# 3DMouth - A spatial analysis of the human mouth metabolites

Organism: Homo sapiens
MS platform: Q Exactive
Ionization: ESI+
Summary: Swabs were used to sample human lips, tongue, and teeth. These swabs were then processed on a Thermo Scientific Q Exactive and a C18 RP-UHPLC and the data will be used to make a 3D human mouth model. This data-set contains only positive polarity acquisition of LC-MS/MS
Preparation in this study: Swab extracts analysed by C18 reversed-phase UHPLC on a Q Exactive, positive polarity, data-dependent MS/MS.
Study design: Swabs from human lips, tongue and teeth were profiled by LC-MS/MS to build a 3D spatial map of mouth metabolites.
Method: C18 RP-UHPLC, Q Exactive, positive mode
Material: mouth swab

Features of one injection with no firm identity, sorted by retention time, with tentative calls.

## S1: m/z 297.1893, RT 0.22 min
- 83.0867 = 7 C6H11+
- 87.0453 = 22 C4H7O2+
- 89.0602 = 76 C4H9O2+
- 103.0756 = 100 C5H11O2+ loss of C8H18O5
- 133.0875 = 34
- 147.1031 = 28 C7H15O3+ loss of C6H14O4
- 173.0816 = 7
- 177.1124 = 6 C8H17O4+ loss of C5H12O3
- 253.1650 = 38 C11H25O6+ loss of C2H4O
- 274.9197 = 7
- 275.8965 = 6
ID: Likely formula C13H28O7 ([M+H]+, ion C13H29O7+). A better scan would help confirm this. Confidence 0.73.
Chance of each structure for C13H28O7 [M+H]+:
hexaethylene glycol monomethyl ether, COCCOCCOCCOCCOCCOCCO, p=0.40
none of these, p=0.60

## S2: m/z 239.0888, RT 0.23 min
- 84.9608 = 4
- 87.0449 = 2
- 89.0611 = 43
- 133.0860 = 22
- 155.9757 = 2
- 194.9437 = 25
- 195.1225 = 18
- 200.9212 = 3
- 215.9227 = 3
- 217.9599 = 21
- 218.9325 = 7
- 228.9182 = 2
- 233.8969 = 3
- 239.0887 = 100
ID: Ion formula C10H16NaO5+; adduct and structure open. Another ion of the same compound would help confirm this.

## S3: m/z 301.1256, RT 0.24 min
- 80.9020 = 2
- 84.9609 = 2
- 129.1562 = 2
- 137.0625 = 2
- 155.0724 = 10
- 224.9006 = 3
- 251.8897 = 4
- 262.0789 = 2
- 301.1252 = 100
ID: Tentative composition C12H22NaO7+. A better scan would help confirm this.

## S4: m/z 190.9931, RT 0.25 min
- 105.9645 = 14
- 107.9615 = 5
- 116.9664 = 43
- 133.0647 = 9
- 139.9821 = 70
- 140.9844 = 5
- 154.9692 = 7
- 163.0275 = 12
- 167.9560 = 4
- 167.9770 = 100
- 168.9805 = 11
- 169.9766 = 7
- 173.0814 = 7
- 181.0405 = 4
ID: Reads as inorganic or metal-containing ion. Confidence 0.80.

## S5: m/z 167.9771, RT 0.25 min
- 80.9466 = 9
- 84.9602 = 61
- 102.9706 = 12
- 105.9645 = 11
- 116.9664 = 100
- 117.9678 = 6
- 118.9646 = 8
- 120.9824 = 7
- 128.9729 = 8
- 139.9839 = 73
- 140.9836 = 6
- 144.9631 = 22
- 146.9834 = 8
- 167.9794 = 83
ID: Reads as inorganic or metal-containing ion. Confidence 0.80.

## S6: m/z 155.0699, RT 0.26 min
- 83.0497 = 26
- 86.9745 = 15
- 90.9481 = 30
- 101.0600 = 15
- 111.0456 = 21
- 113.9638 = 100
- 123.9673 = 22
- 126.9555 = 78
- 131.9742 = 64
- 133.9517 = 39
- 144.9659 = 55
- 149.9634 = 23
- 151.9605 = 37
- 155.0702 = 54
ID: Ion formula C8H11O3+; adduct and structure open. Possibly formed in the source. Some main peaks are unassigned, so the spectrum may be mixed.

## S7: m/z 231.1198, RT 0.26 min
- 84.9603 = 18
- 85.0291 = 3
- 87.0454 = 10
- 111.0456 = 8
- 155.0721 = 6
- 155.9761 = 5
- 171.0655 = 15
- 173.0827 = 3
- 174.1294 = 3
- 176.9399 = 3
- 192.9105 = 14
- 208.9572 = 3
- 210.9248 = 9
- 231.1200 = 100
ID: Tentative composition C9H20NaO5+. A better scan would help confirm this.

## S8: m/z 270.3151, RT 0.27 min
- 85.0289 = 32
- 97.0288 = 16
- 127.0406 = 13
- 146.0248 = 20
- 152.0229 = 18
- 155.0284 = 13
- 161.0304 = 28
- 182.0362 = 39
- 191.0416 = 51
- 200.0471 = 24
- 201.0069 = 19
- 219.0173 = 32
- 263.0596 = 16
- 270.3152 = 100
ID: Tentative composition C18H40N+. A better scan would help confirm this. Some main peaks are unassigned, so the spectrum may be mixed.

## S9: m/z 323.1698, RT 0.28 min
- 81.0340 = 3
- 85.0289 = 100 C4H5O2+
- 91.0404 = 5 C3H7O3+
- 97.0299 = 23 C5H5O2+
- 99.0445 = 4 C5H7O2+
- 109.0299 = 10 C6H5O2+
- 111.0443 = 4 C6H7O2+
- 112.0508 = 19
- 127.0406 = 31 C6H7O3+ loss of C8H20O5
- 145.0494 = 33 C6H9O4+ loss of C8H18O4
- 155.0723 = 8
- 163.0601 = 5 C6H11O5+ loss of C8H16O3
- 173.0807 = 9 C8H13O4+ loss of C6H14O4
- 217.1068 = 18 C10H17O5+ loss of C4H10O3
ID: Likely formula C14H26O8 ([M+H]+, ion C14H27O8+). Confidence 0.74.

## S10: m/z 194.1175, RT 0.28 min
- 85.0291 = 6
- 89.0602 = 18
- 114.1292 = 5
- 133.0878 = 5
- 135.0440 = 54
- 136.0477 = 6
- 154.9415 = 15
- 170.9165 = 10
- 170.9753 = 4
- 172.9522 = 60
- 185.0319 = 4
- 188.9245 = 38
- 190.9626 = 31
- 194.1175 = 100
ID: Ion formula C11H16NO2+; adduct and structure open. A better scan would help confirm this.

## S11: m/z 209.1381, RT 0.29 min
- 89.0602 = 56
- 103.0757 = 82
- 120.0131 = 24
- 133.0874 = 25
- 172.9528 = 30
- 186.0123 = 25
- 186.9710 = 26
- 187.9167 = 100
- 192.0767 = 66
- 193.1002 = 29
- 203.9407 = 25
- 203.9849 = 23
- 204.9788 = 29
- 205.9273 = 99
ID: Tentative composition C9H21O5+. Some main peaks are unassigned, so the spectrum may be mixed.

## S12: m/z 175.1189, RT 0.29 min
- 84.0449 = 3
- 95.0131 = 3
- 100.0760 = 45 C5H10NO+ loss of CH5N3O
- 112.0871 = 9 C5H10N3+ loss of CH5NO2
- 113.0712 = 8 C5H9N2O+ loss of CH6N2O
- 114.0915 = 32
- 115.0995 = 35
- 116.0708 = 72 C5H10NO2+ loss of CH5N3
- 117.0742 = 5
- 130.0974 = 27 C5H12N3O+ loss of CH3NO
- 157.1082 = 6 C6H13N4O+ loss of H2O
- 158.0923 = 24 C6H12N3O2+ loss of NH3
- 159.0763 = 11
- 175.1187 = 100 C6H15N4O2+ precursor
ID: Tentatively Arginine, NC(N)=NCCCC(N)C(=O)O (C6H14N4O2, [M+H]+). Confidence 0.64.
Chance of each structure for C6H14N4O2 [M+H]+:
Arginine, NC(N)=NCCCC(N)C(=O)O, p=0.64
none of these, p=0.36

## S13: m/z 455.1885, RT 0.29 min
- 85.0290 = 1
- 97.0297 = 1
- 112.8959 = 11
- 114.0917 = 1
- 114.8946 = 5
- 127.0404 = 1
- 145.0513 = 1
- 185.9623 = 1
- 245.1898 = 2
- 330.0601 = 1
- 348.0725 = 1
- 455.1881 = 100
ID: Tentative composition C20H32NaO10+. Another ion of the same compound would help confirm this.

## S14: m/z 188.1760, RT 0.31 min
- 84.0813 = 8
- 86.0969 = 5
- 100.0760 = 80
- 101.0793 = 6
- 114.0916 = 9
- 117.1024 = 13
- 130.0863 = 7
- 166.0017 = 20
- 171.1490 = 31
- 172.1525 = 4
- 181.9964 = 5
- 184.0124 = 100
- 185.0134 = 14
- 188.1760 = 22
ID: Ion formula C9H22N3O+; adduct and structure open.

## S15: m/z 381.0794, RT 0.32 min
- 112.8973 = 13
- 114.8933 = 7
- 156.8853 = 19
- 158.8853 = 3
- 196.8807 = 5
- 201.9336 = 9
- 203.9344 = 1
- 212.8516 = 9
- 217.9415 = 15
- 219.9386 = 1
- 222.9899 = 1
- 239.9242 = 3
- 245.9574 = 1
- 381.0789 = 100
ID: Reads as inorganic or metal-containing ion. Confidence 0.80.
